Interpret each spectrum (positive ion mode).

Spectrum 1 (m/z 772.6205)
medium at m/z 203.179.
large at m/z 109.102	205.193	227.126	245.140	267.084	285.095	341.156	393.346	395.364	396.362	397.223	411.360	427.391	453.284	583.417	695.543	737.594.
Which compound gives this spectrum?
Small ions: 109.102 C8H13+. tR 18.5 min.

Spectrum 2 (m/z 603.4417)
medium at m/z 109.099 [C8H13+]	123.116 [C9H15+]	179.177 [C13H23+]	199.146 [C15H19+]	201.162 [C15H21+]	205.193	217.156 [C15H21O+]	217.192	227.176 [C17H23+]	259.204 [C18H27O+]	315.264 [C22H35O+]	395.366 [C29H47+]	406.351	424.362.
large at m/z 163.074 [C10H11O2+]	181.084 [C10H13O3+]	405.348 [C30H45+]	423.358 [C30H47O+].
What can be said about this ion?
Ion formula probably C40H59O4+. Another ion of the same compound would help confirm this. Confidence 0.64. tR 18.6 min.

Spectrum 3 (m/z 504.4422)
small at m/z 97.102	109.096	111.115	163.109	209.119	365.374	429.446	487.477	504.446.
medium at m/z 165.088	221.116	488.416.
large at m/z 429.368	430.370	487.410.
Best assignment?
Formula candidates: C32H58NO3+ (score 0.74, explains 77%). Assuming C32H58NO3+: fragment formulas: 487.410 C32H55O3+, 429.368 C29H49O2+, 221.116 C13H17O3+. tR 18.6 min.

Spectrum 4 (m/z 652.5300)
small at m/z 95.083	107.085 [C8H11+]	145.100 [C11H13+]	205.193	260.234	261.223 [C18H29O+]	407.367 [C30H47+].
medium at m/z 109.104	121.098	147.113	163.146 [C12H19+]	165.124	278.246 [C18H32NO+]	634.575	635.576.
large at m/z 423.358 [C30H47O+]	424.359	441.368 [C30H49O2+].
Best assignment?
C42H70NO4+; most likely C42H66O4 as [M+NH4]+. No structure assigned. Confidence 0.82. tR 18.6 min.

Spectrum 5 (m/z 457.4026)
medium at m/z 121.100	123.116 [C9H15+]	137.132	163.148 [C12H19+]	177.161	181.123 [C11H17O2+]	183.136 [C11H19O2+]	203.176	206.194	211.168 [C13H23O2+]	217.192	219.208 [C16H27+]	251.197 [C16H27O2+].
large at m/z 95.085 [C7H11+]	109.100 [C8H13+]	191.176	205.194	457.399 [C31H53O2+ precursor].
What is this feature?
Ion formula probably C31H53O2+. May be an in-source fragment. Confidence 0.87. tR 18.7 min.

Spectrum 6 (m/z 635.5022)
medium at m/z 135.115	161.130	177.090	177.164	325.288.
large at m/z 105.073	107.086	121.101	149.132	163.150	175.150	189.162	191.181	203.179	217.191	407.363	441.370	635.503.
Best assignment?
Small ions: 163.150 C12H19+. Formula candidates: C34H71N2O6S+ (score 0.11, explains 95%); C37H67N2O6+ (score 0.08, explains 96%). tR 18.9 min.

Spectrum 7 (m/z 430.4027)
small at m/z 137.133	165.125 [C11H17O+]	207.172 [C14H23O+].
medium at m/z 109.102 [C8H13+]	123.114	165.089	177.163	191.181	196.174	203.177	219.205	231.210 [C17H27+]	369.353 [C27H45+ (loss of C2H7NO)]	414.379.
large at m/z 195.173 [C13H23O+]	205.196	395.364 [C29H47+ (loss of H2O + NH3)]	413.376 [C29H49O+ (loss of NH3)].
Best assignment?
Ion formula probably C29H52NO+. Confidence 0.57. tR 18.9 min.

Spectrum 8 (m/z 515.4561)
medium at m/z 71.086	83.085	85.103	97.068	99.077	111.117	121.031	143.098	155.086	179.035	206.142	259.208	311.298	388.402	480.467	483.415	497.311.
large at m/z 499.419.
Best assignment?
Small ions: 111.117 C8H15+, 85.103 C6H13+, 83.085 C6H11+, 71.086 C5H11+. Formula candidates: C33H59N2O2+ (score 0.37, explains 63%). tR 19.1 min.

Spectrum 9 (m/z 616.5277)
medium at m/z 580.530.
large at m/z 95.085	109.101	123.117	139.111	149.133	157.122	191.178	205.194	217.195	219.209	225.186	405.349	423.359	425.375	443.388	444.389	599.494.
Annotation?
Not annotated. tR 19.1 min.

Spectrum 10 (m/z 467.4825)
medium at m/z 81.072	83.086 [C6H11+]	95.086 [C7H11+]	97.103 [C7H13+]	111.119	123.118 [C9H15+]	125.131 [C9H17+]	165.161	183.171	257.243	431.460 [C31H59+ (loss of 2 H2O)]	433.296	449.534	450.469	451.442	451.458.
large at m/z 449.469 [C31H61O+ (loss of H2O)]	467.480 [C31H63O2+ precursor].
Identity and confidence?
Ion formula probably C31H63O2+. Confidence 0.80. tR 19.2 min.
Structure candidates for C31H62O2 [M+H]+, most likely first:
- 23-hydroxy-2-methyltriacontan-8-one, CCCCCCCC(O)CCCCCCCCCCCCCCC(=O)CCCCCC(C)C (0.06)
- 11-hydroxyhentriacontan-16-one, CCCCCCCCCCCCCCCC(=O)CCCCC(O)CCCCCCCCCC (0.04)
- something else (0.90)

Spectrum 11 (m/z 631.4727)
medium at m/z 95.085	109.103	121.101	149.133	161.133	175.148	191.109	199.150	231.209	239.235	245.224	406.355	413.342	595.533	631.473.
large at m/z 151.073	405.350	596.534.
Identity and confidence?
Unknown. tR 19.2 min.

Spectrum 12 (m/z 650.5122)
medium at m/z 95.084	109.103	123.118 [C9H15+]	135.116	149.131	191.179	203.177	205.195	217.193	225.111	229.197 [C17H25+]	231.213 [C17H27+]	259.241	271.236.
large at m/z 137.133	177.162	409.382	410.389.
Annotation?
Ion formula probably C40H69NNaO4+. Another ion of the same compound would help confirm this. Confidence 0.79. tR 19.3 min.

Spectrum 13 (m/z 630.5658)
small at m/z 83.083	151.146	163.148	268.276	342.306	560.547.
medium at m/z 95.086 [C7H11+]	97.100 [C7H13+]	109.101 [C8H13+]	123.115 [C9H15+]	137.131	237.222 [C16H29O+]	255.229 [C16H31O2+]	329.267 [C19H37O4+].
large at m/z 267.268 [C18H35O+]	341.304 [C21H41O3+]	595.526 [C37H71O5+ (loss of H2O + NH3)]	596.531.
Annotation?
Ion formula probably C37H76NO6+. Confidence 0.60. tR 19.3 min.

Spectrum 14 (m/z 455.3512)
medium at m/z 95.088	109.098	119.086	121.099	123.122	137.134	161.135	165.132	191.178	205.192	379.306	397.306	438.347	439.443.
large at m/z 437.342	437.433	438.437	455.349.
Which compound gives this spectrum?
Ion formula probably C30H47O3+. tR 19.3 min.

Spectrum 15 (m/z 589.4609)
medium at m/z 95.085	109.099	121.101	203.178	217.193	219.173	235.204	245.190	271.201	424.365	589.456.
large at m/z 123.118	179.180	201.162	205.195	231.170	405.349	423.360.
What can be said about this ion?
Small ions: 123.118 C9H15+. tR 19.6 min.

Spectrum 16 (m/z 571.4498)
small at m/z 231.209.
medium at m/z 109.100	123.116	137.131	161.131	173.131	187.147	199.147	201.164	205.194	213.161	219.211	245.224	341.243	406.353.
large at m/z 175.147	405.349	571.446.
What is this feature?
Formula candidates: C35H59N2O4+ (score 0.08, explains 100%). tR 19.6 min.

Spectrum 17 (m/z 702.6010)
medium at m/z 121.102	123.117 [C9H15+]	135.115 [C10H15+]	147.114.
large at m/z 107.084 [C8H11+]	109.101 [C8H13+]	125.096 [C8H13O+]	133.099	149.132	175.145	209.150	229.195 [C17H25+]	297.255 [C22H33+]	405.345	421.347	439.360	633.555	667.569 [C44H75O4+ (loss of H2O + NH3)].
What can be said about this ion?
Ion formula probably C44H80NO5+. Confidence 0.85. tR 19.6 min.

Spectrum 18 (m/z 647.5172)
small at m/z 93.069 [C7H9+]	97.118	109.104	117.036	137.014	279.222	293.211	357.288 [C23H37N2O+]	423.368	439.350.
medium at m/z 117.092 [C6H13O2+]	121.100	145.033	149.094 [C10H13O+]	178.059	191.178	405.359.
large at m/z 177.052 [C10H9O3+].
Identity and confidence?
Ion formula probably C42H67N2O3+. Another ion of the same compound would help confirm this. Confidence 0.60. tR 19.6 min.

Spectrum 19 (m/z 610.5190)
medium at m/z 95.086 [C7H11+]	149.131	189.160	203.177	205.193	217.188	311.254 [C19H35O3+]	313.274 [C19H37O3+]	339.283	575.500.
large at m/z 109.099 [C8H13+]	137.131	167.104 [C10H15O2+]	185.115 [C10H17O3+]	191.175	219.208 [C16H27+]	409.379 [C30H49+]	410.383.
What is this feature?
C40H68NO3+; most likely C40H64O3 as [M+NH4]+. No structure assigned. Class: Prenol lipids. Confidence 0.88. tR 19.7 min.

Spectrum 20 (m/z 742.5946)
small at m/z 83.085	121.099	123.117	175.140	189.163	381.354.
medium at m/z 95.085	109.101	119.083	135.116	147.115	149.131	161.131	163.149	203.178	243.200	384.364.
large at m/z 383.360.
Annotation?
Ion formula probably C46H80NO6+. Much of the strong signal is not assigned to this ion. tR 19.8 min.

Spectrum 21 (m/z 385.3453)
small at m/z 149.135	163.148 [C12H19+]	177.160	193.161 [C13H21O+]	203.173	206.188	217.195	289.256.
medium at m/z 95.085 [C7H11+]	109.100 [C8H13+]	111.081 [C7H11O+]	123.115 [C9H15+]	165.127 [C11H17O+]	167.142 [C11H19O+]	179.140	219.206.
large at m/z 205.193	385.341.
Annotation?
Ion formula probably C27H45O+. Confidence 0.57. tR 19.8 min.

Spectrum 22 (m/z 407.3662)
medium at m/z 95.085 [C7H11+]	107.084 [C8H11+]	109.099 [C8H13+]	121.099	123.113	135.115 [C10H15+]	147.114	149.130	161.129	175.145	191.177	201.162 [C15H21+]	205.192	218.195.
large at m/z 189.162	203.176	217.193	407.362 [C30H47+ precursor].
What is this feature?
C30H47+; most likely C30H50O2 as [M+H-2H2O]+. No structure assigned. Confidence 0.78. tR 19.9 min.

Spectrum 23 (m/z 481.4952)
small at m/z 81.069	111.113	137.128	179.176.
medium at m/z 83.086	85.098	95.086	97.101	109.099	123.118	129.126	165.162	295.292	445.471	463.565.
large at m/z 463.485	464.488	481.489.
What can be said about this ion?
Precursor loses H2O to 463.485. Formula candidates: C32H65O2+ (score 0.93, explains 59%). Top candidate: [M+H]+ of C32H64O2. Assuming C32H65O2+: peaks explained: 463.485 C32H63O+, 445.471 C32H61+, 165.162 C12H21+, 129.126 C8H17O+, 123.118 C9H15+, 109.099 C8H13+, 97.101 C7H13+, 95.086 C7H11+, 83.086 C6H11+, 81.069 C6H9+. tR 19.9 min.

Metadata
Sample origin: Euphorbia platyclada
MS platform: Maxis II q-TOF
Preparation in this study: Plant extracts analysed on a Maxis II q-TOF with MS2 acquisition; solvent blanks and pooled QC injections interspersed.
Dataset: Various plant parts
Accession: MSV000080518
